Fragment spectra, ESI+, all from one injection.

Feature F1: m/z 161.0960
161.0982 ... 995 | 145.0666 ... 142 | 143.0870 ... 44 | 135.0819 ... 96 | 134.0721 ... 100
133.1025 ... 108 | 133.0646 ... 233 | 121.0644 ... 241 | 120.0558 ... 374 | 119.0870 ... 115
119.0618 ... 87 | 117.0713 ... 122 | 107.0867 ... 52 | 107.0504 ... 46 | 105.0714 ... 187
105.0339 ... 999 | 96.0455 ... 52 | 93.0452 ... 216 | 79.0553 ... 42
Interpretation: Losses from the precursor: C2H4 to 133.0646, C4H8 to 105.0339. Fragments with one fitting formula: 120.0558 C6H6N3+, 93.0452 C5H5N2+. RT 0.3 min.

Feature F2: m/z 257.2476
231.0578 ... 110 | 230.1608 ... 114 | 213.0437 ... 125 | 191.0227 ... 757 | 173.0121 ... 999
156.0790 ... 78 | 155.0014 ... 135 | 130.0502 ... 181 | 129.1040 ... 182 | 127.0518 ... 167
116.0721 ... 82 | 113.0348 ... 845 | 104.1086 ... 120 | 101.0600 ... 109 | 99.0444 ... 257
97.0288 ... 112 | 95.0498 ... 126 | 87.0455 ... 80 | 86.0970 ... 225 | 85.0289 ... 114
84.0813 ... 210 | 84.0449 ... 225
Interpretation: Fragments with one fitting formula: 101.0600 C5H9O2+. RT 0.5 min.

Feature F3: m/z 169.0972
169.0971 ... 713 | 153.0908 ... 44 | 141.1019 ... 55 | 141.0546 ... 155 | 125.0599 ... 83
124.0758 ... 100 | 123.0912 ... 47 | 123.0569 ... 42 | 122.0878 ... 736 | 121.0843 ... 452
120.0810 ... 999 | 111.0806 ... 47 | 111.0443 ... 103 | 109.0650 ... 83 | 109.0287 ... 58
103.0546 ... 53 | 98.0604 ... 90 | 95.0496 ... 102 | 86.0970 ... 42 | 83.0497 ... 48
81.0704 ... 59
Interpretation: Ion formula probably C8H13N2O2+. This spectrum alone may not be enough to confirm it. RT 0.5 min.

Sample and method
Source: Homo sapiens
Acquired on: Q Exactive
Preparation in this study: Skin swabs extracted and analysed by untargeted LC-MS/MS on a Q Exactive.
Sample: material: skin swab
Title: MS Person Group 2
